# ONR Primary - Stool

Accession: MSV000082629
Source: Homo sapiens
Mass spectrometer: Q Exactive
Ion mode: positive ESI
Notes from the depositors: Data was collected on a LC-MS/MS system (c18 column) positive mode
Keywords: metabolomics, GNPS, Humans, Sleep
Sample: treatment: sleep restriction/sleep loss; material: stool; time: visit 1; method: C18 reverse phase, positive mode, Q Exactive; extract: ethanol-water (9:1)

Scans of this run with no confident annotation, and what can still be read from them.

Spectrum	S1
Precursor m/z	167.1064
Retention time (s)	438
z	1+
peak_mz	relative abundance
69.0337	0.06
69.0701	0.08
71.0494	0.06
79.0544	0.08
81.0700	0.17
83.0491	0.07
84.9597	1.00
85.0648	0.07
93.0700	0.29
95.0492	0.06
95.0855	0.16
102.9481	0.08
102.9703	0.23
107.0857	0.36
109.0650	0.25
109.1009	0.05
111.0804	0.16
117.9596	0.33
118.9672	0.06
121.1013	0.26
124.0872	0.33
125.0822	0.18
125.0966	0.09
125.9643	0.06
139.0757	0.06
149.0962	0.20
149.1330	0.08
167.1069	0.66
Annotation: Ion formula C10H15O2+; adduct and structure open.

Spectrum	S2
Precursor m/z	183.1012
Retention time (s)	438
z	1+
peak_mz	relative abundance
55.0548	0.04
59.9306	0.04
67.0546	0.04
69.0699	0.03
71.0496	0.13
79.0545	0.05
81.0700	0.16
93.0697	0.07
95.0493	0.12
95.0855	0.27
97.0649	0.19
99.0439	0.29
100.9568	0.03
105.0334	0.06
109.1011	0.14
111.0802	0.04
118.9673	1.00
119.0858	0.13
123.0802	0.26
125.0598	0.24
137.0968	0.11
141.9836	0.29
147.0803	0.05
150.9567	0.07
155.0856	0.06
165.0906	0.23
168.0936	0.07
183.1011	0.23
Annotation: Ion formula C10H15O3+; adduct and structure open.
Annotated peaks: m/z 67.0546 C5H7+ (C5H8O3 lost); m/z 71.0496 C4H7O+ (C6H8O2 lost); m/z 79.0545 C6H7+ (C4H8O3 lost); m/z 81.0700 C6H9+ (C4H6O3 lost); m/z 93.0697 C7H9+ (C3H6O3 lost); m/z 95.0493 C6H7O+ (C4H8O2 lost); m/z 95.0855 C7H11+ (C3H4O3 lost); m/z 97.0649 C6H9O+ (C4H6O2 lost); m/z 99.0439 C5H7O2+ (C5H8O lost); m/z 105.0334 C7H5O+ (C3H10O2 lost); m/z 109.1011 C8H13+ (C2H2O3 lost); m/z 111.0802 C7H11O+ (C3H4O2 lost); m/z 119.0858 C9H11+ (CH2O2 + H2O lost); m/z 125.0598 C7H9O2+ (C3H6O lost); m/z 137.0968 C9H13O+ (CH2O2 lost); m/z 147.0803 C10H11O+ (2 H2O lost); m/z 165.0906 C10H13O2+ (H2O lost); m/z 183.1011 C10H15O3+ precursor

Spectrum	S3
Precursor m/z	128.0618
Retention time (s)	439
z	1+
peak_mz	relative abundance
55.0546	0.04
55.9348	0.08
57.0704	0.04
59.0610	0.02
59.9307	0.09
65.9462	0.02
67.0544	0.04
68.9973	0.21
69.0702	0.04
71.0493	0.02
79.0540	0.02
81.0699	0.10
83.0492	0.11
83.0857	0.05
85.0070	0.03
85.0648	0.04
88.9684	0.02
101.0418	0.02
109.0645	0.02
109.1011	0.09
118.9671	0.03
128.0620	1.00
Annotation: Low-mass fragments fit 67.0544 C5H7+.

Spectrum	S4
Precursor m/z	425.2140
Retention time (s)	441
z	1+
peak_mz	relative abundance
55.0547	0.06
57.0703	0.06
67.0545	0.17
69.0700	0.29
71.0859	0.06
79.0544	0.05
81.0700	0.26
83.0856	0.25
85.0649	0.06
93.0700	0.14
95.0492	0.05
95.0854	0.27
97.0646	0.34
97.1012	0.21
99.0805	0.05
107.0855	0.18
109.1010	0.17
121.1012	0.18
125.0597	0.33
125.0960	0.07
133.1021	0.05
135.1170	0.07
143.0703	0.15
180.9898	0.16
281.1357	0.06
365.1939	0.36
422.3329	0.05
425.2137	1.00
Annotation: C20H34NaO8+; most likely C20H34O8 as [M+Na]+. No structure assigned.
Annotated peaks: m/z 55.0547 C4H7+; m/z 57.0703 C4H9+; m/z 67.0545 C5H7+; m/z 69.0700 C5H9+; m/z 71.0859 C5H11+; m/z 79.0544 C6H7+; m/z 81.0700 C6H9+; m/z 83.0856 C6H11+; m/z 85.0649 C5H9O+; m/z 93.0700 C7H9+; m/z 95.0492 C6H7O+; m/z 95.0854 C7H11+; m/z 97.0646 C6H9O+; m/z 97.1012 C7H13+; m/z 99.0805 C6H11O+; m/z 107.0855 C8H11+; m/z 109.1010 C8H13+; m/z 125.0597 C7H9O2+; m/z 135.1170 C10H15+; m/z 143.0703 C7H11O3+; m/z 281.1357 C13H22NaO5+ (C7H12O3 lost); m/z 365.1939 C18H30NaO6+ (C2H4O2 lost); m/z 425.2137 C20H34NaO8+ precursor

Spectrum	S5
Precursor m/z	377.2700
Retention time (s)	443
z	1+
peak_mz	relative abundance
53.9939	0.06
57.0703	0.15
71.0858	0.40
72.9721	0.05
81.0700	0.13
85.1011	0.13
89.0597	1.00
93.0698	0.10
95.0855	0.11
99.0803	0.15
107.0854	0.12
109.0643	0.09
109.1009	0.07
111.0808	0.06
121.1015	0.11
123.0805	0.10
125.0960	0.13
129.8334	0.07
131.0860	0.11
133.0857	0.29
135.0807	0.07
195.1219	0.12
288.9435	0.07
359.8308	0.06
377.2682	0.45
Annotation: Low-mass fragments fit 133.0857 C6H13O3+, 131.0860 C10H11+, 111.0808 C7H11O+, 109.1009 C8H13+, 109.0643 C7H9O+, 107.0854 C8H11+, 99.0803 C6H11O+, 95.0855 C7H11+, 93.0698 C7H9+, 89.0597 C4H9O2+, 85.1011 C6H13+, 81.0700 C6H9+, 71.0858 C5H11+, 57.0703 C4H9+. Possible markers: 133.0857 (polyethylene glycol unit), 89.0597 (polyethylene glycol unit).

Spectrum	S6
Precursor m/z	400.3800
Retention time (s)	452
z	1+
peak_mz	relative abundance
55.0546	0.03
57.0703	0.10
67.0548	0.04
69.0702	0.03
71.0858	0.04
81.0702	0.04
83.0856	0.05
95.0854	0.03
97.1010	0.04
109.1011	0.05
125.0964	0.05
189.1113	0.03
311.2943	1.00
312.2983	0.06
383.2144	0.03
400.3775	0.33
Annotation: Low-mass fragments fit 109.1011 C8H13+, 57.0703 C4H9+.

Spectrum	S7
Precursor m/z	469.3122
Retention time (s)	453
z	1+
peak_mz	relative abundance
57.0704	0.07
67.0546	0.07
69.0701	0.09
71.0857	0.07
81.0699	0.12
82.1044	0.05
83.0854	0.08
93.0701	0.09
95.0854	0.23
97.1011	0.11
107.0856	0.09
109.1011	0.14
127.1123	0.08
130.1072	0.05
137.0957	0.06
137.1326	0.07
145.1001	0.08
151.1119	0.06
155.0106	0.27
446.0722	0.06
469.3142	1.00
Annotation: Low-mass fragments fit 151.1119 C10H15O+, 137.1326 C10H17+, 137.0957 C9H13O+, 109.1011 C8H13+, 107.0856 C8H11+, 97.1011 C7H13+, 95.0854 C7H11+, 93.0701 C7H9+, 83.0854 C6H11+, 81.0699 C6H9+, 71.0857 C5H11+, 69.0701 C5H9+, 67.0546 C5H7+, 57.0704 C4H9+. Tentative formulas, best first: C24H46NaO7+, score 0.08.

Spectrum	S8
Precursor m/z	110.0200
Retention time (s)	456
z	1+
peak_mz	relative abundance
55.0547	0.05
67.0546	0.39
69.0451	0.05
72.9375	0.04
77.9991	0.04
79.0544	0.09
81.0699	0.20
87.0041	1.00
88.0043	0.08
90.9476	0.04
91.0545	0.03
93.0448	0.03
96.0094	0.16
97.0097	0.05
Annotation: Unassigned.

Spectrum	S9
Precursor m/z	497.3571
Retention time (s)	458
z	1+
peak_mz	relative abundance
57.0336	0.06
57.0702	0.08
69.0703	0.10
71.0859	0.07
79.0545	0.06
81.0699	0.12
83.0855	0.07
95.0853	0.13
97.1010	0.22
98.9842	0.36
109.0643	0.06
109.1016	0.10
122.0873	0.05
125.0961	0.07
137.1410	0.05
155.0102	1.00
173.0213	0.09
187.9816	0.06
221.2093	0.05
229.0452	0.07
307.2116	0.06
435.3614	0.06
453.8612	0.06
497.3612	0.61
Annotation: Best ion formula, uncertain: C25H54O7P+.
Annotated peaks: m/z 57.0336 C3H5O+; m/z 57.0702 C4H9+; m/z 69.0703 C5H9+; m/z 71.0859 C5H11+; m/z 79.0545 C6H7+; m/z 81.0699 C6H9+; m/z 83.0855 C6H11+; m/z 95.0853 C7H11+; m/z 97.1010 C7H13+; m/z 98.9842 H4O4P+; m/z 109.0643 C7H9O+; m/z 109.1016 C8H13+; m/z 155.0102 C3H8O5P+; m/z 173.0213 C3H10O6P+; m/z 497.3612 C25H54O7P+ precursor
Chance of each structure for C25H53O7P [M+H]+: CCCCCCCCCCCCCCCCCCCCC(O)COCC(O)COP(=O)(O)O (in silico) (11%); CCCCCCCCCCCCCCCCCCCCC(O)COP(=O)(O)OCC(O)CO (in silico) (3%); other (86%)

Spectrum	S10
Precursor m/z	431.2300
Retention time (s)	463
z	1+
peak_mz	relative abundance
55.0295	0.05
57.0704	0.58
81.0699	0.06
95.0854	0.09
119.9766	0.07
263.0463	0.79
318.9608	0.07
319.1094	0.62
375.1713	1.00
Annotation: Low-mass fragments fit 95.0854 C7H11+, 81.0699 C6H9+, 55.0295 C2H3N2+.

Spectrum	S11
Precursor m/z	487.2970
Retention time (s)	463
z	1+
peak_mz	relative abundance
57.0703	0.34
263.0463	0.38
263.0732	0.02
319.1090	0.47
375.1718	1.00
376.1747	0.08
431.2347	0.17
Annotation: [M+H]+ of C29H43O4P; best candidate, uncertain: CC(C)(C)c1cc2c(c(C(C)(C)C)c1)OP(=O)(O)Oc1c(cc(C(C)(C)C)cc1C(C)(C)C)C2. Likely class: Organic phosphoric acids and derivatives.
Annotated peaks: m/z 57.0703 C4H9+; m/z 263.0463 C13H12O4P+; m/z 319.1090 C17H20O4P+ (C12H24 lost); m/z 375.1718 C21H28O4P+ (C8H16 lost); m/z 431.2347 C25H36O4P+ (C4H8 lost)
Chance of each structure for C29H43O4P [M+H]+: CC(C)(C)c1cc2c(c(C(C)(C)C)c1)OP(=O)(O)Oc1c(cc(C(C)(C)C)cc1C(C)(C)C)C2 (53%); CC(C)(C)c1ccc2c(C(C)(C)C)c1Cc1c(C(C)(C)C)ccc(c1C(C)(C)C)OP(=O)(O)O2 (4%); COP1(=O)Oc2c(cc(C(C)(C)C)cc2C(C)(C)C)-c2cc(C(C)(C)C)cc(C(C)(C)C)c2O1 (4%); CC(C)(C)c1cc2c(c(C(C)(C)C)c1)Cc1c(cc(C(C)(C)C)cc1C(C)(C)C)OP(=O)(O)O2 (4%); other (35%)

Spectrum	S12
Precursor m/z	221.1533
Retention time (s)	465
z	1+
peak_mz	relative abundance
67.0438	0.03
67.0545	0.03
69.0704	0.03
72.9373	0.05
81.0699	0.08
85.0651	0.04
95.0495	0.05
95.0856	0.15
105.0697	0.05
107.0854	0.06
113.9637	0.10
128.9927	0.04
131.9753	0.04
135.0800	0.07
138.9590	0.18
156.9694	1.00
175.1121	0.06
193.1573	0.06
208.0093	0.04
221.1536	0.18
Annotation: Best ion formula, uncertain: C14H21O2+. Much of the strong signal is not assigned to this ion.

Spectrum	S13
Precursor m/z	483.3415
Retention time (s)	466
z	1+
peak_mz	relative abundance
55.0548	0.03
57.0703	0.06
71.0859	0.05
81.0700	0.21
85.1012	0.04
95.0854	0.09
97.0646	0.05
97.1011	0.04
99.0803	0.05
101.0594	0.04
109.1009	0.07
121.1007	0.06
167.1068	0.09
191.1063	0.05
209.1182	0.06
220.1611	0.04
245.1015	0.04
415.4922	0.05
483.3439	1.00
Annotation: Best ion formula, uncertain: C26H47N2O6+. This spectrum alone may not be enough to confirm it.
Annotated peaks: m/z 55.0548 C4H7+; m/z 57.0703 C4H9+; m/z 71.0859 C5H11+; m/z 81.0700 C6H9+; m/z 85.1012 C6H13+; m/z 95.0854 C7H11+; m/z 97.0646 C6H9O+; m/z 97.1011 C7H13+; m/z 99.0803 C6H11O+; m/z 101.0594 C5H9O2+; m/z 109.1009 C8H13+; m/z 167.1068 C10H15O2+; m/z 191.1063 C12H15O2+; m/z 245.1015 C11H17O6+; m/z 483.3439 C26H47N2O6+ precursor
Chance of each structure for C26H43NO6 [M+NH4]+: glycohyocholic acid, CC(CCC(=O)NCC(=O)O)C1CCC2C3C(O)C(O)C4CC(O)CCC4(C)C3CCC12C (8%); CC(CCC(=O)NCC(=O)O)C1CCC2C3(O)CCC4CC(O)CCC4(C)C3CC(O)C12C (4%); glycocholic acid, CC(CCC(=O)NCC(=O)O)C1CCC2C3C(O)CC4CC(O)CCC4(C)C3CC(O)C12C (3%); other (85%)

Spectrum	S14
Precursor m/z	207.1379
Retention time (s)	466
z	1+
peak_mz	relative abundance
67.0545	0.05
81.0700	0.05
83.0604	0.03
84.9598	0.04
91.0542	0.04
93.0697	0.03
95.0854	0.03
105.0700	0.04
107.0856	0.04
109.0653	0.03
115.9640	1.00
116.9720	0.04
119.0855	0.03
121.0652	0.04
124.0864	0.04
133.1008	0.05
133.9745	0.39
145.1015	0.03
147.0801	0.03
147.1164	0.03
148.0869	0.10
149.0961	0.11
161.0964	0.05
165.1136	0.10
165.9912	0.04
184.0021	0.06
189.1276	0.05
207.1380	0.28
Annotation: Best ion formula, uncertain: C13H19O2+. A better scan would help confirm this. Much of the strong signal is not assigned to this ion.

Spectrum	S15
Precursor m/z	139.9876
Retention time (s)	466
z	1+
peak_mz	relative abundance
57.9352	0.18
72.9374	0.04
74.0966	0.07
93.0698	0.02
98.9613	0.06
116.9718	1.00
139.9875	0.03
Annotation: Likely inorganic or metal-containing ion. A better scan would help confirm this.

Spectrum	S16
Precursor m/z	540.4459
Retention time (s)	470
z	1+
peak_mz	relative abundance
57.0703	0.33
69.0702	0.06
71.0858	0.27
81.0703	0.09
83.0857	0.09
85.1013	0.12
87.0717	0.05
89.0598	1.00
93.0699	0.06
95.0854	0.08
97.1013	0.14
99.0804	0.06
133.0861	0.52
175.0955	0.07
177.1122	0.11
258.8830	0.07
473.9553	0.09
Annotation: [M+NH4]+ of C28H58O8; a weak lead is CCCCCCCCCCCCCCOCCOCCOCCOCCOCCOCCOCCO or something close to it. Likely class: Organooxygen compounds.
Annotated peaks: m/z 57.0703 C4H9+; m/z 69.0702 C5H9+; m/z 71.0858 C5H11+; m/z 81.0703 C6H9+; m/z 83.0857 C6H11+; m/z 85.1013 C6H13+; m/z 93.0699 C7H9+; m/z 95.0854 C7H11+; m/z 97.1013 C7H13+; m/z 99.0804 C6H11O+; m/z 175.0955 C8H15O4+
Chance of each structure for C28H58O8 [M+NH4]+: CCCCCCCCCCCCCCOCCOCCOCCOCCOCCOCCOCCO (59%); other (41%)

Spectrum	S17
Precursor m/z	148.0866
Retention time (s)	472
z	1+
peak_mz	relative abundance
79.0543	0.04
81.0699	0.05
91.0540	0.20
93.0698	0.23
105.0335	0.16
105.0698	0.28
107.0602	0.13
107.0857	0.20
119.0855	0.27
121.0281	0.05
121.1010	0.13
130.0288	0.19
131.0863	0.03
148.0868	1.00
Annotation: Best ion formula, uncertain: C8H10N3+.

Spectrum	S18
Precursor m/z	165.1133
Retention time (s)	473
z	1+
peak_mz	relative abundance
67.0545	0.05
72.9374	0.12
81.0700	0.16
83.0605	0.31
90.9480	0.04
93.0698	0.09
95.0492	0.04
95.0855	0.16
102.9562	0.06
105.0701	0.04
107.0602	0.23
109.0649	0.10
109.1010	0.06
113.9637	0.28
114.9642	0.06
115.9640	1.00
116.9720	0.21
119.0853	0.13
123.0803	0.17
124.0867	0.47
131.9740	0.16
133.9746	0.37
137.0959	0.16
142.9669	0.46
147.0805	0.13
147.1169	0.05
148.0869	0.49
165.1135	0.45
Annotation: Best ion formula, uncertain: C8H13N4+.

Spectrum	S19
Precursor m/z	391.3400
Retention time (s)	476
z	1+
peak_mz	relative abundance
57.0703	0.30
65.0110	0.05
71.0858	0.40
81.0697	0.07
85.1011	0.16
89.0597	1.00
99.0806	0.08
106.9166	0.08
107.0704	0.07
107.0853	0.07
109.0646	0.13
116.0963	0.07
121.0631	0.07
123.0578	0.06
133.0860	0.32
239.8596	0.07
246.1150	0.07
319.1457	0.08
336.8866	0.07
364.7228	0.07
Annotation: [M+H]+ of C22H46O5; a weak lead is 2-[2-[2-(2-tetradecoxyethoxy)ethoxy]ethoxy]ethanol, CCCCCCCCCCCCCCOCCOCCOCCOCCO or something close to it. Likely class: Organooxygen compounds.
Annotated peaks: m/z 57.0703 C4H9+; m/z 71.0858 C5H11+; m/z 81.0697 C6H9+; m/z 85.1011 C6H13+; m/z 99.0806 C6H11O+; m/z 107.0704 C4H11O3+; m/z 107.0853 C8H11+; m/z 109.0646 C7H9O+
Chance of each structure for C22H46O5 [M+H]+: 2-[2-[2-(2-tetradecoxyethoxy)ethoxy]ethoxy]ethanol, CCCCCCCCCCCCCCOCCOCCOCCOCCO (61%); other (39%)
